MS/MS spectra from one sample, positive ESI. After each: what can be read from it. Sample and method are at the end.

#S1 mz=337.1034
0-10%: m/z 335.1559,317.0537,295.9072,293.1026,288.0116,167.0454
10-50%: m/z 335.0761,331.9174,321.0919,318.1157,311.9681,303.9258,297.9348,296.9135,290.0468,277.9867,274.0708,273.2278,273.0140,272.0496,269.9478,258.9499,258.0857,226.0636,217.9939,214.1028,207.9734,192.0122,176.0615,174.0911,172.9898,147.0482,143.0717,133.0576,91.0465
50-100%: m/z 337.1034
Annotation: Best ion formula, uncertain: C18H18NaO5+. A better scan would help confirm this. Much of the strong signal is not assigned to this ion. It comes off at 1.0 min.

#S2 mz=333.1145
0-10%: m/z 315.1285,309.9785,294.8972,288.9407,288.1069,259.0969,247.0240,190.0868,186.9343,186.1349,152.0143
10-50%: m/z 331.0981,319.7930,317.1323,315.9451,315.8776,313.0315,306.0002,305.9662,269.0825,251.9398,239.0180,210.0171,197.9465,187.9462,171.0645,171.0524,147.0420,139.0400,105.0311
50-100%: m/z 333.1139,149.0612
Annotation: Ranked ion formulas (unconfirmed): C18H21O4S+, score 0.10. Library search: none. It comes off at 1.0 min.

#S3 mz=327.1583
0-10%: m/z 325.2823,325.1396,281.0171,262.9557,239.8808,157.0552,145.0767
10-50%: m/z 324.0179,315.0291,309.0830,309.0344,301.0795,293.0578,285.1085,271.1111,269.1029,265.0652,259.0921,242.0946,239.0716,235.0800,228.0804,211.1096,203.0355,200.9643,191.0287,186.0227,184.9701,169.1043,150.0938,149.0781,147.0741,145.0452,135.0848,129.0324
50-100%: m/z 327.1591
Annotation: Best ion formula, uncertain: C20H23O4+. It comes off at 1.0 min.

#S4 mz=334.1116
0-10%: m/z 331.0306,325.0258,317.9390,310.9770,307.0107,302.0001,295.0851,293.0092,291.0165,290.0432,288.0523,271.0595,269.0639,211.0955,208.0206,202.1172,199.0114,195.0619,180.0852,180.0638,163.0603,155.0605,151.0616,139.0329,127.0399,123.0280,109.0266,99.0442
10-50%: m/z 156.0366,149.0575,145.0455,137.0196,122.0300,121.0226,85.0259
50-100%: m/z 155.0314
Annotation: Ion formula C13H20NO9+; adduct and structure open. A better scan would help confirm this. Confidence 0.91. It comes off at 1.1 min.
Peak formulas, by exact mass: 99.0442: C5H7O2+; 109.0266: C6H5O2+; 149.0575: C9H9O2+; 155.0314: C7H7O4+; 180.0638: C9H10NO3+; 180.0852: C6H14NO5+; 211.0955: C11H15O4+; 269.0639: C12H13O7+ loss of CH7NO2

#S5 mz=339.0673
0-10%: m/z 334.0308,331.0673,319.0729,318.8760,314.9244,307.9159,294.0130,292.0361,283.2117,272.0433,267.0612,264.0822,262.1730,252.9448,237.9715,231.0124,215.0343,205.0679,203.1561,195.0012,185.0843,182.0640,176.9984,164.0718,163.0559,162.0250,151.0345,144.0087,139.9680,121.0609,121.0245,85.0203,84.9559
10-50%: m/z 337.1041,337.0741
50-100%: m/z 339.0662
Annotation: Best ion formula, uncertain: C13H16NaO9+. This ion alone may not settle the call. It comes off at 1.1 min.

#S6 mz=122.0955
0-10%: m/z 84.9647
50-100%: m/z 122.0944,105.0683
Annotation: Ion formula C8H12N+; adduct and structure open. Class: Benzene and substituted derivatives. A better scan would help confirm this. Confidence 0.96. It comes off at 1.1 min.
Peak formulas, by exact mass: 105.0683: C8H9+ loss of NH3; 122.0944: precursor

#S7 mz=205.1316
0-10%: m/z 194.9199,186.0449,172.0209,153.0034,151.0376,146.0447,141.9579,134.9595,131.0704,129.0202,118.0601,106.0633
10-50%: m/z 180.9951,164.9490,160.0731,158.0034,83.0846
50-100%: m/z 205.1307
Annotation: Best ion formula, uncertain: C12H17N2O+. A better scan would help confirm this. It comes off at 1.1 min.

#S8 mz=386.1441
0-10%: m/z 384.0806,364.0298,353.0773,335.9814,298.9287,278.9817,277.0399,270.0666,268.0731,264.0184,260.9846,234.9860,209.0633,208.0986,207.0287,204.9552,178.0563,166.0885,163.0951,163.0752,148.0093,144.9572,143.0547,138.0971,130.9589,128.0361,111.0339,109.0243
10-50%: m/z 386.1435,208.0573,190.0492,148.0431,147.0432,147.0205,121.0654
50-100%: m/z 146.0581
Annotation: Ion C17H24NO9+, likely [M+H]+ of C17H23NO9; structure open. A better scan would help confirm this. Confidence 0.88. It comes off at 1.2 min.
Peak formulas, by exact mass: 146.0581: C9H8NO+; 147.0432: C9H7O2+; 163.0752: C10H11O2+; 163.0951: C7H15O4+; 190.0492: C10H8NO3+; 208.0573: C10H10NO4+; 386.1435: precursor
Candidates for C17H23NO9 [M+H]+, with the chance of each: 16% NCCc1ccc(OC2OC(COC(=O)CC(=O)O)C(O)C(O)C2O)cc1 (in silico); 84% other

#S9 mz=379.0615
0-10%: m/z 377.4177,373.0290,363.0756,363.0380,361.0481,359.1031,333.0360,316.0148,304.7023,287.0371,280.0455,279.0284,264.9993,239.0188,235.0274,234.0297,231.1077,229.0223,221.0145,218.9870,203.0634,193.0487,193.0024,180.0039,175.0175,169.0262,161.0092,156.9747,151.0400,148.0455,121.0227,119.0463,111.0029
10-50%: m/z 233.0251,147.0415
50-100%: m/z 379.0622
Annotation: [M+Na]+ of C15H16O10; best candidate, uncertain: Coumaroyl + C6H9O8, O=C(C=Cc1ccc(O)cc1)OC(C(=O)O)C(O)C(O)C(O)C(=O)O. Confidence 0.62. It comes off at 1.2 min.
Peak formulas, by exact mass: 119.0463: C6H8NaO+; 279.0284: C7H12NaO10+; 361.0481: C15H14NaO9+ loss of H2O; 379.0622: precursor
Candidates for C15H16O10 [M+Na]+, with the chance of each: 62% Coumaroyl + C6H9O8, O=C(C=Cc1ccc(O)cc1)OC(C(=O)O)C(O)C(O)C(O)C(=O)O; 38% other

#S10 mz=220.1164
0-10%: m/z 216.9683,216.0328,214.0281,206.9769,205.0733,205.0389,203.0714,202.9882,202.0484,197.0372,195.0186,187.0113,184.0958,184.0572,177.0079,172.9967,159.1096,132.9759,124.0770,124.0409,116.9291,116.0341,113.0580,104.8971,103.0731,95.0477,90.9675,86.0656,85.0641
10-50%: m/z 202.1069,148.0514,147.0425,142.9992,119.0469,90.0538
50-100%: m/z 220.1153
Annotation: Ion formula C9H18NO5+; adduct and structure open. A better scan would help confirm this. It comes off at 1.2 min.

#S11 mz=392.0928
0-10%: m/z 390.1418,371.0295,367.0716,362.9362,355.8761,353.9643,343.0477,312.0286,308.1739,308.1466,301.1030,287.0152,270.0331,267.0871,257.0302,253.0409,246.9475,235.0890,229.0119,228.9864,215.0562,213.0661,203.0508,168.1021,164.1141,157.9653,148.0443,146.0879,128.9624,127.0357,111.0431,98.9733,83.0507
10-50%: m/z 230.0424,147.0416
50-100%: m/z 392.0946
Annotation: Best ion formula, uncertain: C16H19NNaO9+. A better scan would help confirm this. Confidence 0.54. It comes off at 1.2 min.
Peak formulas, by exact mass: 111.0431: C6H7O2+; 127.0357: C4H8NaO3+; 203.0508: C6H12NaO6+; 230.0424: C12H8NO4+; 270.0331: C12H9NNaO5+; 301.1030: C15H18NaO5+ loss of CHNO4; 312.0286: C10H11NNaO9+ loss of C6H8; 392.0946: precursor

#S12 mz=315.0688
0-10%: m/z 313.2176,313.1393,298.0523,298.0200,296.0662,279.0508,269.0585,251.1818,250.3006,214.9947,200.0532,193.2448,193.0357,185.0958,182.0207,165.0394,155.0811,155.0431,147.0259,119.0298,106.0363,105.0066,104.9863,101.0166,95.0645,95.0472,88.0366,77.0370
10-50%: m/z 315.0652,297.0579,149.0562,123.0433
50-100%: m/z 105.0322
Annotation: Best ion formula, uncertain: C13H15O9+. This ion alone may not settle the call. Confidence 0.70. It comes off at 1.2 min.
Peak formulas, by exact mass: 105.0322: C7H5O+; 123.0433: C7H7O2+; 297.0579: C13H13O8+ loss of H2O; 315.0652: precursor

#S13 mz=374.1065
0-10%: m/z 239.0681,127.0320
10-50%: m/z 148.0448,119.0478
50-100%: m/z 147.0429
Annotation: [M+NH4]+ of C15H16O10; probably Coumaroyl + C6H9O8, O=C(C=Cc1ccc(O)cc1)OC(C(=O)O)C(O)C(O)C(O)C(=O)O or a near isomer. Confidence 0.74. It comes off at 1.2 min.
Peak formulas, by exact mass: 119.0478: C8H7O+; 147.0429: C9H7O2+
Candidates for C15H16O10 [M+NH4]+, with the chance of each: 44% Coumaroyl + C6H9O8, O=C(C=Cc1ccc(O)cc1)OC(C(=O)O)C(O)C(O)C(O)C(=O)O; 3% O=C(C=Cc1ccc(OC(=O)C(O)CO)cc1)OOC(=O)C(O)CO; 53% other

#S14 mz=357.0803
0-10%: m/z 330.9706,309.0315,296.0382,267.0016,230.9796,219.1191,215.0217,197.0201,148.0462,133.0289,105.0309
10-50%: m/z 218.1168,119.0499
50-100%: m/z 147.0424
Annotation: Best ion formula, uncertain: C15H17O10+. This ion alone may not settle the call. Confidence 0.55. It comes off at 1.2 min.
Peak formulas, by exact mass: 147.0424: C9H7O2+

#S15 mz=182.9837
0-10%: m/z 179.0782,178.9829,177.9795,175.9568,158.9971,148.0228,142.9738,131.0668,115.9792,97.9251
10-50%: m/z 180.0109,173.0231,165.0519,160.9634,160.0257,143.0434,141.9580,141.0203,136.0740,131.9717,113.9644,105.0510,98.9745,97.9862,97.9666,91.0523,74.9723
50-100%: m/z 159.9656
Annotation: Likely inorganic or metal-containing ion. A better scan would help confirm this. Confidence 0.78. It comes off at 1.3 min.

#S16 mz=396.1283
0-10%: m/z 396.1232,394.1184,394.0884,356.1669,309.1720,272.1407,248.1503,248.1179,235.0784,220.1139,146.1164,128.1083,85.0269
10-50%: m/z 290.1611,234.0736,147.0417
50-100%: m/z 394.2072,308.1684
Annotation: Ion formula C18H22NO9+; adduct and structure open. A better scan would help confirm this. Much of the strong signal is not assigned to this ion. It comes off at 1.3 min.

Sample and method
Source: Citrus sinensis
Instrument: maXis 4G
Preparation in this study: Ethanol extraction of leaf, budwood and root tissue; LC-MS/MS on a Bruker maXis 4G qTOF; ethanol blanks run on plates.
Disease rating: 3.5
Strain: Temple scion
Extract: ethanol
Setting: orchard grove
Genotype: rootstock Cleopatra Mandarin
Material: Budwood
Data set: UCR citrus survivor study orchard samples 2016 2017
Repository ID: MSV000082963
